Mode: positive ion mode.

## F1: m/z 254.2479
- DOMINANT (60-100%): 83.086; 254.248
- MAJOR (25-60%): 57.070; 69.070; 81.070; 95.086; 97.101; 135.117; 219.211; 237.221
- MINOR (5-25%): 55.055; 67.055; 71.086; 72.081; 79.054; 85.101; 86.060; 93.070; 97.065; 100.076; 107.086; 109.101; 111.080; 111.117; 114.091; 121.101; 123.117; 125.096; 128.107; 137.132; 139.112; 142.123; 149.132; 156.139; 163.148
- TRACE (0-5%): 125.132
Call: C16H32NO+; most likely C16H31NO as [M+H]+. No structure assigned. Likely class: Fatty Acyls. Estimated probability 0.75. tR 426 s.
Peak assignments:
  254.248 C16H32NO+ (precursor)
  237.221 C16H29O+ (loss of NH3)
  219.211 C16H27+ (loss of H2O + NH3)
  156.139 C9H18NO+ (loss of C7H14)
  142.123 C8H16NO+
  139.112 C9H15O+
  137.132 C10H17+
  135.117 C10H15+
  128.107 C7H14NO+
  125.132 C9H17+
  125.096 C8H13O+
  123.117 C9H15+
  114.091 C6H12NO+
  111.117 C8H15+
  111.080 C7H11O+
  109.101 C8H13+
  107.086 C8H11+
  100.076 C5H10NO+
  97.101 C7H13+
  97.065 C6H9O+
  95.086 C7H11+
  93.070 C7H9+
  86.060 C4H8NO+
  85.101 C6H13+
  83.086 C6H11+
  81.070 C6H9+
  79.054 C6H7+
  72.081 C4H10N+
  71.086 C5H11+
  69.070 C5H9+
  67.055 C5H7+
  57.070 C4H9+
  55.055 C4H7+

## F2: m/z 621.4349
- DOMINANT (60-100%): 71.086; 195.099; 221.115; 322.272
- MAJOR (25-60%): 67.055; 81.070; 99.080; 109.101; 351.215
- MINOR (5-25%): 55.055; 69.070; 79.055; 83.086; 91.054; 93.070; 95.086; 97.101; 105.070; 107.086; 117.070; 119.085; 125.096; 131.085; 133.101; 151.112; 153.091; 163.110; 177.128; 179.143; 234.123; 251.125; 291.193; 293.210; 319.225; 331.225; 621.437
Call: C36H61O8+; most likely C36H60O8 as [M+H]+. No structure assigned. Another ion of the same compound would help confirm this. Estimated probability 0.77. tR 439 s.
Peak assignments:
  621.437 C36H61O8+ (precursor)
  179.143 C12H19O+
  177.128 C12H17O+
  153.091 C9H13O2+
  151.112 C10H15O+
  133.101 C10H13+
  131.085 C10H11+
  125.096 C8H13O+
  119.085 C9H11+
  117.070 C9H9+
  109.101 C8H13+
  107.086 C8H11+
  105.070 C8H9+
  99.080 C6H11O+
  97.101 C7H13+
  95.086 C7H11+
  93.070 C7H9+
  91.054 C7H7+
  83.086 C6H11+
  81.070 C6H9+
  79.055 C6H7+
  71.086 C5H11+
  69.070 C5H9+
  67.055 C5H7+
  55.055 C4H7+

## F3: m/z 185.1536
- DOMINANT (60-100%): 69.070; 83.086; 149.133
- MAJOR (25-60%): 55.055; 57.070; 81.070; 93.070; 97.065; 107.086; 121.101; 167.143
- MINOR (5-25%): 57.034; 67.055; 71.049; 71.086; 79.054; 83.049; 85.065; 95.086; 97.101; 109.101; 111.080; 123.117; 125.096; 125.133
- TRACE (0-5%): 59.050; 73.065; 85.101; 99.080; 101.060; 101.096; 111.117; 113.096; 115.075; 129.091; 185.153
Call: [M+H]+ of C11H20O2; probably delta-Undecalactone, CCCCCCC1CCCC(=O)O1 or a near isomer. Estimated probability 0.80. tR 422 s.
Candidates, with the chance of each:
  delta-Undecalactone, CCCCCCC1CCCC(=O)O1 as [M+H]+: 0.16
  11-hydroxyundecanoic acid, O=C(O)CCCCCCCCCCO as [M+H-H2O]+: 0.06
  CCCCCCC1(C)CCC(=O)O1 as [M+H]+: 0.04
  other: 0.74
Peak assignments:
  185.153 C11H21O2+ (precursor)
  167.143 C11H19O+ (loss of H2O)
  149.133 C11H17+ (loss of 2 H2O)
  125.133 C9H17+ (loss of C2H4O2)
  125.096 C8H13O+ (loss of C3H8O)
  123.117 C9H15+ (loss of C2H6O2)
  115.075 C6H11O2+ (loss of C5H10)
  111.080 C7H11O+ (loss of C4H10O)
  109.101 C8H13+ (loss of C3H8O2)
  107.086 C8H11+ (loss of C3H10O2)
  101.060 C5H9O2+ (loss of C6H12)
  97.101 C7H13+ (loss of C4H8O2)
  97.065 C6H9O+ (loss of C5H12O)
  95.086 C7H11+ (loss of C4H10O2)
  93.070 C7H9+ (loss of C4H12O2)
  85.101 C6H13+
  85.065 C5H9O+
  83.086 C6H11+
  83.049 C5H7O+
  81.070 C6H9+
  79.054 C6H7+
  71.086 C5H11+
  71.049 C4H7O+
  69.070 C5H9+
  67.055 C5H7+
  57.070 C4H9+
  57.034 C3H5O+
  55.055 C4H7+

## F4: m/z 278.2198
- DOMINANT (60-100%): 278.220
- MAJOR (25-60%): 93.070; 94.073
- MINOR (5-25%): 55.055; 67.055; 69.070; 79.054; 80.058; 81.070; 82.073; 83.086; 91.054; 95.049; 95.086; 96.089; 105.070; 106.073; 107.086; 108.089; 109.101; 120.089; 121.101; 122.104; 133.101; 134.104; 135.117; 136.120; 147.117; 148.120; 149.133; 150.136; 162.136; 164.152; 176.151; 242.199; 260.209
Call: Composition C18H29O2+; not identified further. What was isolated is the M+1 isotope of that ion. Estimated probability 0.97. tR 411 s.

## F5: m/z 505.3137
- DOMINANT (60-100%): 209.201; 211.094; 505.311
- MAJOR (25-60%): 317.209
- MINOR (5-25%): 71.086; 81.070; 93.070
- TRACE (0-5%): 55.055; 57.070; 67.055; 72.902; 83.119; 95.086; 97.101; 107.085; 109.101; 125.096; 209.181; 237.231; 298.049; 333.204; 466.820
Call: C27H46NaO7+; most likely C27H46O7 as [M+Na]+. No structure assigned. A better scan would help confirm this. Estimated probability 0.72. tR 410 s.
Peak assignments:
  505.311 C27H46NaO7+ (precursor)
  333.204 C18H30NaO4+
  317.209 C18H30NaO3+
  211.094 C9H16NaO4+
  125.096 C8H13O+
  97.101 C7H13+
  95.086 C7H11+
  93.070 C7H9+
  81.070 C6H9+
  71.086 C5H11+
  67.055 C5H7+

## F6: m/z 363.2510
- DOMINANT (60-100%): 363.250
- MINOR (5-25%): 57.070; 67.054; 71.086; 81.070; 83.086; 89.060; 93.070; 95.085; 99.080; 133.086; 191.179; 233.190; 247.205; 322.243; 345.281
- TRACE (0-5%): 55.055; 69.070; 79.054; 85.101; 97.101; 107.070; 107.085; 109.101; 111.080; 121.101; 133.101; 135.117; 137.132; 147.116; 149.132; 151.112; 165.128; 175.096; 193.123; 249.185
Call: Tentatively Bis(2-ethylhexyl), CCCCC(CC)COC(=O)C=CC(=O)OCC(CC)CCCC (C20H36O4, [M+Na]+). A better scan would help confirm this. Estimated probability 0.58. tR 430 s.
Candidates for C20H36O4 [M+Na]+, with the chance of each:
  Bis(2-ethylhexyl), CCCCC(CC)COC(=O)C=CC(=O)OCC(CC)CCCC: 0.58
  2-Butenedioic acid (2Z)-, dioctyl ester, CCCCCCCCOC(=O)C=CC(=O)OCCCCCCCC: 0.09
  bis(6-methylheptyl) (Z)-but-2-enedioate, CC(C)CCCCCOC(=O)C=CC(=O)OCCCCCC(C)C: 0.04
  other: 0.29
Peak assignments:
  363.250 C20H36NaO4+ (precursor)
  249.185 C16H25O2+
  247.205 C17H27O+
  233.190 C16H25O+
  193.123 C12H17O2+
  191.179 C14H23+
  175.096 C8H15O4+
  165.128 C11H17O+
  151.112 C10H15O+
  149.132 C11H17+
  147.116 C11H15+
  137.132 C10H17+
  135.117 C10H15+
  133.101 C10H13+
  111.080 C7H11O+
  109.101 C8H13+
  107.085 C8H11+
  107.070 C4H11O3+
  99.080 C6H11O+
  97.101 C7H13+
  95.085 C7H11+
  93.070 C7H9+
  85.101 C6H13+
  83.086 C6H11+
  81.070 C6H9+
  79.054 C6H7+
  71.086 C5H11+
  69.070 C5H9+
  67.054 C5H7+
  57.070 C4H9+
  55.055 C4H7+

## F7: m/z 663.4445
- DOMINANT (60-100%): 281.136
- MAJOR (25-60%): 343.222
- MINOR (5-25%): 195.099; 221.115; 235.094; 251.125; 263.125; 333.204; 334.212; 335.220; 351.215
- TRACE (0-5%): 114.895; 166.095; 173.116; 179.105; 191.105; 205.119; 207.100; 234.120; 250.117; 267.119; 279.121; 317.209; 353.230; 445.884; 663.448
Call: Not annotated. tR 438 s.

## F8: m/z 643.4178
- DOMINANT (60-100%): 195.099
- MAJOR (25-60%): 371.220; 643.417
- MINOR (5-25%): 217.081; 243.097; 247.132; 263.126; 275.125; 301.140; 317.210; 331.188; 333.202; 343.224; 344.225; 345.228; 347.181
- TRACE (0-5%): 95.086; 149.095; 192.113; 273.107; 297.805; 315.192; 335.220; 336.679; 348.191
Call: C36H60NaO8+; most likely C36H60O8 as [M+Na]+. No structure assigned. Estimated probability 0.84. tR 440 s.
Peak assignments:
  643.417 C36H60NaO8+ (precursor)
  371.220 C21H32NaO4+
  343.224 C20H32NaO3+
  331.188 C18H28NaO4+
  275.125 C14H20NaO4+
  263.126 C13H20NaO4+
  195.099 C9H16NaO3+

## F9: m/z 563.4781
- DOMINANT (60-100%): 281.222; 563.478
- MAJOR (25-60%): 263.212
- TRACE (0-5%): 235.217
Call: Ion formula probably C34H63N2O4+. Estimated probability 0.59. tR 409 s.
Peak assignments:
  563.478 C34H63N2O4+ (precursor)
  281.222 C16H29N2O2+
  263.212 C16H27N2O+

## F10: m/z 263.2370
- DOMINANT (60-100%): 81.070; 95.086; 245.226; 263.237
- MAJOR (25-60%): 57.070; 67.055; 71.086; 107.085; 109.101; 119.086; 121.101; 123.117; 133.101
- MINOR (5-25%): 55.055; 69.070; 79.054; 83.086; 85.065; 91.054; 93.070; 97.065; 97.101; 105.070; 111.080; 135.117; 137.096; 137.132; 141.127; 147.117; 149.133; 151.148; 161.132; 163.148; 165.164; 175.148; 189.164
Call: Composition C18H31O+; not identified further. Estimated probability 1.00. tR 432 s.
Peak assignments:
  263.237 C18H31O+ (precursor)
  245.226 C18H29+ (loss of H2O)
  189.164 C14H21+ (loss of C4H10O)
  175.148 C13H19+ (loss of C5H12O)
  165.164 C12H21+ (loss of C6H10O)
  163.148 C12H19+
  161.132 C12H17+
  151.148 C11H19+
  149.133 C11H17+
  147.117 C11H15+
  141.127 C9H17O+
  137.132 C10H17+
  137.096 C9H13O+
  135.117 C10H15+
  133.101 C10H13+
  123.117 C9H15+
  119.086 C9H11+
  111.080 C7H11O+
  109.101 C8H13+
  107.085 C8H11+
  105.070 C8H9+
  97.101 C7H13+
  97.065 C6H9O+
  95.086 C7H11+
  93.070 C7H9+
  91.054 C7H7+
  85.065 C5H9O+
  83.086 C6H11+
  81.070 C6H9+
  79.054 C6H7+
  71.086 C5H11+
  69.070 C5H9+
  67.055 C5H7+
  57.070 C4H9+
  55.055 C4H7+

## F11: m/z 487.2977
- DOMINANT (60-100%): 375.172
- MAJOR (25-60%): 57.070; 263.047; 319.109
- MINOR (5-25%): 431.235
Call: Tentatively CC(C)(C)c1cc2c(c(C(C)(C)C)c1)OP(=O)(O)Oc1c(cc(C(C)(C)C)cc1C(C)(C)C)C2 (C29H43O4P, [M+H]+). Estimated probability 0.53. tR 437 s.
Candidates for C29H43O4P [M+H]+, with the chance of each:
  CC(C)(C)c1cc2c(c(C(C)(C)C)c1)OP(=O)(O)Oc1c(cc(C(C)(C)C)cc1C(C)(C)C)C2: 0.53
  CC(C)(C)c1ccc2c(C(C)(C)C)c1Cc1c(C(C)(C)C)ccc(c1C(C)(C)C)OP(=O)(O)O2: 0.04
  COP1(=O)Oc2c(cc(C(C)(C)C)cc2C(C)(C)C)-c2cc(C(C)(C)C)cc(C(C)(C)C)c2O1: 0.04
  CC(C)(C)c1cc2c(c(C(C)(C)C)c1)Cc1c(cc(C(C)(C)C)cc1C(C)(C)C)OP(=O)(O)O2: 0.04
  other: 0.35
Peak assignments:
  431.235 C25H36O4P+ (loss of C4H8)
  375.172 C21H28O4P+
  319.109 C17H20O4P+
  263.047 C13H12O4P+
  57.070 C4H9+

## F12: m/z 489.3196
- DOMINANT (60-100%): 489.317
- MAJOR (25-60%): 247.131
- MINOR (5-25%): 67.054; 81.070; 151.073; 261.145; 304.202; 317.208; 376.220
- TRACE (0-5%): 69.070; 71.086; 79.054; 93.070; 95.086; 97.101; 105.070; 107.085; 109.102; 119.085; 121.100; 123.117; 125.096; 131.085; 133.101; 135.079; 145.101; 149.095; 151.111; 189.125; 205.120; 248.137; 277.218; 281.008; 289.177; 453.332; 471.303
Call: By mass alone: 151.111 C10H15O+, 145.101 C11H13+, 133.101 C10H13+, 131.085 C10H11+, 125.096 C8H13O+, 123.117 C9H15+, 105.070 C8H9+, 95.086 C7H11+, 93.070 C7H9+, 81.070 C6H9+, 79.054 C6H7+, 71.086 C5H11+, 69.070 C5H9+, 67.054 C5H7+. tR 409 s.

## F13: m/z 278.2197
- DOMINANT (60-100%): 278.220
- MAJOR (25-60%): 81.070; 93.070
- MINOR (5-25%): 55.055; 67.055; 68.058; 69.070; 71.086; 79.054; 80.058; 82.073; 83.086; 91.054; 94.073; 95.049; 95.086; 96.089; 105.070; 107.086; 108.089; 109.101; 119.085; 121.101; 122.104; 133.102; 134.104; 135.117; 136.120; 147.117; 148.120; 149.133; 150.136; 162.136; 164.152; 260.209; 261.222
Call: Composition C18H29O2+; not identified further. What was isolated is the M+1 isotope of that ion. Estimated probability 0.98. tR 435 s.

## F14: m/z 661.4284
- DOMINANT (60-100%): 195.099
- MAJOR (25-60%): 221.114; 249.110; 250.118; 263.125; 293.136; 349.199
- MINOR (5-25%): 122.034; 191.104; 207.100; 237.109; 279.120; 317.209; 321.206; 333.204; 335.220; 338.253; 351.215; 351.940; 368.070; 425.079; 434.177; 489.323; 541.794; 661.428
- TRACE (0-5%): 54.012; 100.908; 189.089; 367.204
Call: Ion formula probably C36H62NaO9+. Another ion of the same compound would help confirm this. Estimated probability 0.84. tR 438 s.
Peak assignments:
  661.428 C36H62NaO9+ (precursor)
  351.215 C18H32NaO5+
  349.199 C18H30NaO5+
  335.220 C18H32NaO4+
  333.204 C18H30NaO4+
  321.206 C19H29O4+
  317.209 C18H30NaO3+
  293.136 C14H22NaO5+
  279.120 C13H20NaO5+
  263.125 C13H20NaO4+
  249.110 C12H18NaO4+
  237.109 C11H18NaO4+
  221.114 C11H18NaO3+
  207.100 C10H16NaO3+
  195.099 C9H16NaO3+
  191.104 C10H16NaO2+
  189.089 C10H14NaO2+

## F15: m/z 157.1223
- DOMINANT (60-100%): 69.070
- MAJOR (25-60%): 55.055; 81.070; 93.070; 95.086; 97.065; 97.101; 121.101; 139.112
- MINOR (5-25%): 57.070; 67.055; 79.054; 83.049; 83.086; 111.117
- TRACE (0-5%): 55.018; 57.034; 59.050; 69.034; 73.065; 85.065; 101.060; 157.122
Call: [M+H]+ of C9H16O2; a weak lead is Delta-nonalactone, CCCCC1CCCC(=O)O1 or something close to it. Likely class: Lactones. Estimated probability 0.50. tR 421 s.
Candidates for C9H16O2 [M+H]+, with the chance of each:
  Delta-nonalactone, CCCCC1CCCC(=O)O1: 0.28
  -Nonanolactone, CCCCCC1CCC(=O)O1: 0.14
  3-Methyl-4-octanolide, CCCCC1OC(=O)CC1C: 0.05
  4-Hydroxynonenal, CCCCCC(O)C=CC=O: 0.03
  other: 0.50
Peak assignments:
  157.122 C9H17O2+ (precursor)
  139.112 C9H15O+ (loss of H2O)
  111.117 C8H15+ (loss of CH2O2)
  97.101 C7H13+ (loss of C2H4O2)
  97.065 C6H9O+ (loss of C3H8O)
  95.086 C7H11+ (loss of C2H6O2)
  93.070 C7H9+ (loss of C2H8O2)
  83.086 C6H11+ (loss of C3H6O2)
  83.049 C5H7O+ (loss of C4H10O)
  81.070 C6H9+ (loss of C3H8O2)
  79.054 C6H7+ (loss of C3H10O2)
  69.070 C5H9+ (loss of C4H8O2)
  67.055 C5H7+ (loss of C4H10O2)
  57.070 C4H9+
  55.055 C4H7+

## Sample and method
Source given for the study: environmental samples
MS platform: Q Exactive
Preparation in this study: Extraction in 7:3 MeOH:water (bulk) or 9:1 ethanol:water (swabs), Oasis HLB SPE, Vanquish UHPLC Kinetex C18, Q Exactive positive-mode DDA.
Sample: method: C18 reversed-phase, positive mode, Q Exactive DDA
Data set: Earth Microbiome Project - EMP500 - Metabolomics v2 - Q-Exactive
